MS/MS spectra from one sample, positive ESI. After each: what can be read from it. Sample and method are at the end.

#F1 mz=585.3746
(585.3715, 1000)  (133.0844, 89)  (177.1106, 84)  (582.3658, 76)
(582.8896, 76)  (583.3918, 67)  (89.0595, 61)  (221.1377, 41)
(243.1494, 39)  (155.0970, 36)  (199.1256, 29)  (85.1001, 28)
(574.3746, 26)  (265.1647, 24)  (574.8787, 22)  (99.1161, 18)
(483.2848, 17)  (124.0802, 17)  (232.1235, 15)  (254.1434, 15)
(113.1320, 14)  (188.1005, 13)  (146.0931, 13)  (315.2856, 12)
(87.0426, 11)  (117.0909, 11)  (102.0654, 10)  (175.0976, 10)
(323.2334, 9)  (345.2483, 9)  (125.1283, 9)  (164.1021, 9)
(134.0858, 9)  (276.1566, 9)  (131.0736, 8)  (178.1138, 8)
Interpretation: By mass alone: 117.0909 C6H13O2+, 113.1320 C8H17+, 102.0654 C3H8N3O+, 99.1161 C7H15+, 89.0595 C4H9O2+. Commonly read as 89.0595 (polyethylene glycol unit), though other structures fit. Observed at 6.3 min.

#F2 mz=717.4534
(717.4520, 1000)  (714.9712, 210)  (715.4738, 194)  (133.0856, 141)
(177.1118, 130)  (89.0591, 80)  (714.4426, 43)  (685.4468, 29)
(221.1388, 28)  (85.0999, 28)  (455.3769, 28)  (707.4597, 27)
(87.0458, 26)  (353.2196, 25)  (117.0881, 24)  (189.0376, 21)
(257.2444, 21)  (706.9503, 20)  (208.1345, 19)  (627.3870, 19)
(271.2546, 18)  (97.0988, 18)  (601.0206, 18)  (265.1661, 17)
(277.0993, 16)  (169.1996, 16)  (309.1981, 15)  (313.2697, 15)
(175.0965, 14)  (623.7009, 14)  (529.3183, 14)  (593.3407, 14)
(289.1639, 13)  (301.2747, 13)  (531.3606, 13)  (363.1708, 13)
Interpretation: By mass alone: 133.0856 C6H13O3+, 89.0591 C4H9O2+. Commonly read as 133.0856 (polyethylene glycol unit), 89.0591 (polyethylene glycol unit), though other structures fit. Observed at 6.2 min.

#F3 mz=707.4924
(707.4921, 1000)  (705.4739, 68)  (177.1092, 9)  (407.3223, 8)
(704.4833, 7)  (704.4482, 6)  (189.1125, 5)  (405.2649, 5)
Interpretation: Ion formula probably C46H69NaO2P+. A better scan would help confirm this. Observed at 6.3 min.

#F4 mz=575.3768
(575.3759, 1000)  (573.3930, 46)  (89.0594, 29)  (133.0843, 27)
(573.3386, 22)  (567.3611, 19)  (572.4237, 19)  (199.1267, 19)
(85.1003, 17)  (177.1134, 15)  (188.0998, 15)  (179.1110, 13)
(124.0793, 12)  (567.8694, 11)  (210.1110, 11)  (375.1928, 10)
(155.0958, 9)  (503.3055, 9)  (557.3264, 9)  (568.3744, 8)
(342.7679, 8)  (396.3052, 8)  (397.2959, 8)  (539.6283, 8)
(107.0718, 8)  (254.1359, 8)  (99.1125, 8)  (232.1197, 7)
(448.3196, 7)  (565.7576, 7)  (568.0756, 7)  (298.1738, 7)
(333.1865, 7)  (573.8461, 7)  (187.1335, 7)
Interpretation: Ion formula probably C28H56NaO10+. A better scan would help confirm this. Observed at 6.1 min.

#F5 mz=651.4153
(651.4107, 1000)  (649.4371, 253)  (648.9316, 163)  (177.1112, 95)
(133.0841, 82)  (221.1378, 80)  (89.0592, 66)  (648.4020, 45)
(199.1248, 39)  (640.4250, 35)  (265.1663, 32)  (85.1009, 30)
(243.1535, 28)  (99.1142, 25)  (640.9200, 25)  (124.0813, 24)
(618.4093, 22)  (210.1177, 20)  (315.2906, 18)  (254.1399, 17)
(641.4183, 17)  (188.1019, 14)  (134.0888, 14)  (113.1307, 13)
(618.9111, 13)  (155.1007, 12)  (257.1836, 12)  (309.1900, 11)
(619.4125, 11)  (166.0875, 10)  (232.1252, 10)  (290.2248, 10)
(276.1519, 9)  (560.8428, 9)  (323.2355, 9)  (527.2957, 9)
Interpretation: By mass alone: 89.0592 C4H9O2+, 85.1009 C6H13+. Commonly read as 89.0592 (polyethylene glycol unit), though other structures fit. Observed at 6.2 min.

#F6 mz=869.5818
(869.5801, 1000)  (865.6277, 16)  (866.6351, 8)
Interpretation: Ion formula probably C42H86NaO16+. Another ion of the same compound would help confirm this. Observed at 6.3 min.

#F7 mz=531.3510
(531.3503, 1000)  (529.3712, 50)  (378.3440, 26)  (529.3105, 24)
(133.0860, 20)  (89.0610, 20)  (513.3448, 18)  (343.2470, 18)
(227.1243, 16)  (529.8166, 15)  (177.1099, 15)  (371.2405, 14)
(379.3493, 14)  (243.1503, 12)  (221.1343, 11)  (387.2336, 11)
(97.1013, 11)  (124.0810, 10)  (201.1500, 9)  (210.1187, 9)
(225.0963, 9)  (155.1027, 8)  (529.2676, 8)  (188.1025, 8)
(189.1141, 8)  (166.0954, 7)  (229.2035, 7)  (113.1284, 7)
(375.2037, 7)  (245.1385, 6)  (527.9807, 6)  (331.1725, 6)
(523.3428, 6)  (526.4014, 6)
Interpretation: Ion formula probably C26H52NaO9+. Another ion of the same compound would help confirm this. Observed at 6.1 min.

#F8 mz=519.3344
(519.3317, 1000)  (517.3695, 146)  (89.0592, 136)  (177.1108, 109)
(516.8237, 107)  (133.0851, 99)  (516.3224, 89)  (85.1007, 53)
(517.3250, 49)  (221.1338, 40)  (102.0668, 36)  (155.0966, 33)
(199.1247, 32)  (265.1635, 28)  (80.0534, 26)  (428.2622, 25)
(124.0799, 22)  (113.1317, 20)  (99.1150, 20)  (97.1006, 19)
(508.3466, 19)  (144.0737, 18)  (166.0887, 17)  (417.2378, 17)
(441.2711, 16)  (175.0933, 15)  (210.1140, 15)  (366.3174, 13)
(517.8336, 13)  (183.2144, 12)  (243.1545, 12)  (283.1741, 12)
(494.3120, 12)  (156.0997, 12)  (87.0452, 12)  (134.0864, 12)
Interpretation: By mass alone: 113.1317 C8H17+, 97.1006 C7H13+, 89.0592 C4H9O2+, 85.1007 C6H13+. Commonly read as 89.0592 (polyethylene glycol unit), though other structures fit. Observed at 6.3 min.

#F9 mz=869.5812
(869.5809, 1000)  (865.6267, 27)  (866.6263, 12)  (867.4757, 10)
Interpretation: Ion formula probably C42H86NaO16+. Another ion of the same compound would help confirm this. Observed at 6.3 min.

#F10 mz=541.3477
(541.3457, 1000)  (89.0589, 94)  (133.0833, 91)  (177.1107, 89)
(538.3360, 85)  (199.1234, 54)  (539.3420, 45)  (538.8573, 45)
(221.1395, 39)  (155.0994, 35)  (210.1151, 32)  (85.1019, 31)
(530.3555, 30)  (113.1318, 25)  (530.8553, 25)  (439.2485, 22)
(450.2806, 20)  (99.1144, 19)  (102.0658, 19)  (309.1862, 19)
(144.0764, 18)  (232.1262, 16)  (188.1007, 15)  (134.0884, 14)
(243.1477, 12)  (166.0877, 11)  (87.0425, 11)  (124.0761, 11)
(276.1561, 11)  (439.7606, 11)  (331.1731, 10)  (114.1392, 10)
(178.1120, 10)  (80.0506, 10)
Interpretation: By mass alone: 144.0764 C5H10N3O2+, 124.0761 C7H10NO+, 113.1318 C8H17+, 102.0658 C3H8N3O+, 89.0589 C4H9O2+. Commonly read as 89.0589 (polyethylene glycol unit), though other structures fit. Observed at 6.3 min.

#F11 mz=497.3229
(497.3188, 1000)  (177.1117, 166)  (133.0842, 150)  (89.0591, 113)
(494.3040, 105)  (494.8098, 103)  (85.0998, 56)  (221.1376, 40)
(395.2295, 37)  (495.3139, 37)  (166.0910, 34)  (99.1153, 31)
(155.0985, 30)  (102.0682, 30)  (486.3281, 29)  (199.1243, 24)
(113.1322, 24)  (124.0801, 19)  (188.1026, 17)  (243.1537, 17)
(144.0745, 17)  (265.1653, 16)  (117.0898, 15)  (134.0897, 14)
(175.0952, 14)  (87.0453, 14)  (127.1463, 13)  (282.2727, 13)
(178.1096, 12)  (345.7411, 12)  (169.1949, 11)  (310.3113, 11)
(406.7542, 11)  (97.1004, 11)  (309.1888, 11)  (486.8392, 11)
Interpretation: By mass alone: 169.1949 C12H25+, 113.1322 C8H17+, 97.1004 C7H13+, 89.0591 C4H9O2+. Commonly read as 89.0591 (polyethylene glycol unit), though other structures fit. Observed at 6.3 min.

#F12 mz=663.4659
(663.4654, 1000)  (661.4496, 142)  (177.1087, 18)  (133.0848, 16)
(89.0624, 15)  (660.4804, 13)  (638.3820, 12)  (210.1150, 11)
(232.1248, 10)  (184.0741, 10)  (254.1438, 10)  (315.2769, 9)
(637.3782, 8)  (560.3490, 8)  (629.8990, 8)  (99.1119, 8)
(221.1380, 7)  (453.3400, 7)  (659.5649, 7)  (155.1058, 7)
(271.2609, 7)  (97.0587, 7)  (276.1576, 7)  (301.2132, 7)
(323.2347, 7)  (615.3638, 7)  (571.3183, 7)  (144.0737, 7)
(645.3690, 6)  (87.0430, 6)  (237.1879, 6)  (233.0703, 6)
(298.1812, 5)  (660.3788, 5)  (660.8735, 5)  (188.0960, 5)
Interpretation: Composition C33H68NaO11+; not identified further. Another ion of the same compound would help confirm this. Observed at 6.3 min.

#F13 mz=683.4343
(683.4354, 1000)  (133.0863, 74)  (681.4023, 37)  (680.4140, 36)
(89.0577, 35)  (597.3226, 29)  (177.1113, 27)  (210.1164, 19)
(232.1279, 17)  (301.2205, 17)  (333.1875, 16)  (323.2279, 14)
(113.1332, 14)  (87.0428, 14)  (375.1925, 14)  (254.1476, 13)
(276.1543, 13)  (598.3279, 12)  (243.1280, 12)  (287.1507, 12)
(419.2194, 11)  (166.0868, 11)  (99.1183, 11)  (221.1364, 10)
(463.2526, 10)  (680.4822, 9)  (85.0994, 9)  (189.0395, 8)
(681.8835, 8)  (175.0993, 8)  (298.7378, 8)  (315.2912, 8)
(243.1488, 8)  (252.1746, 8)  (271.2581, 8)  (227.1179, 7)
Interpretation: Ion formula probably C37H63O11+. A better scan would help confirm this. Observed at 6.2 min.

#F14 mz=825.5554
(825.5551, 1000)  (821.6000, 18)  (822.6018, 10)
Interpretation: Ion formula probably C40H82NaO15+. Another ion of the same compound would help confirm this. Observed at 6.3 min.

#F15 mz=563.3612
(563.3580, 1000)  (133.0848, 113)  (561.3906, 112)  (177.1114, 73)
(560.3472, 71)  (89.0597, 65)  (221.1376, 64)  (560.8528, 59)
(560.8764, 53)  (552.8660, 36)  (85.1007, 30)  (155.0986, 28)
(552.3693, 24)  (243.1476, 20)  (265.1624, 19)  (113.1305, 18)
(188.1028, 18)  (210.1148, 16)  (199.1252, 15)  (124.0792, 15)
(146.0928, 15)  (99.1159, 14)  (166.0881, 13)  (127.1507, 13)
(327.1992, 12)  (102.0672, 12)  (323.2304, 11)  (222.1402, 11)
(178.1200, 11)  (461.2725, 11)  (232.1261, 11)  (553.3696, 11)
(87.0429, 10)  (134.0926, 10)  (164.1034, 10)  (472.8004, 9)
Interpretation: By mass alone: 99.1159 C7H15+, 89.0597 C4H9O2+, 85.1007 C6H13+. Commonly read as 89.0597 (polyethylene glycol unit), though other structures fit. Observed at 6.3 min.

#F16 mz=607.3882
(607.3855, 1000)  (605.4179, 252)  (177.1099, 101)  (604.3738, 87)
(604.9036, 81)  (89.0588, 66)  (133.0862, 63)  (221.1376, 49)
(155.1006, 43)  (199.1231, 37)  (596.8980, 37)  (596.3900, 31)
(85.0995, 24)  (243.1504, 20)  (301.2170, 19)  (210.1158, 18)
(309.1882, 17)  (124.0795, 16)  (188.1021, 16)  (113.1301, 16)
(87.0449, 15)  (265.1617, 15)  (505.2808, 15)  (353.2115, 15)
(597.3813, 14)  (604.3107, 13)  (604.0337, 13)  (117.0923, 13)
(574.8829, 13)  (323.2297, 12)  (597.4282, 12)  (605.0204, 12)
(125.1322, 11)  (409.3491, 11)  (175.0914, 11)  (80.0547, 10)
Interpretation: By mass alone: 133.0862 C6H13O3+, 89.0588 C4H9O2+. Commonly read as 133.0862 (polyethylene glycol unit), 89.0588 (polyethylene glycol unit), though other structures fit. Observed at 6.2 min.
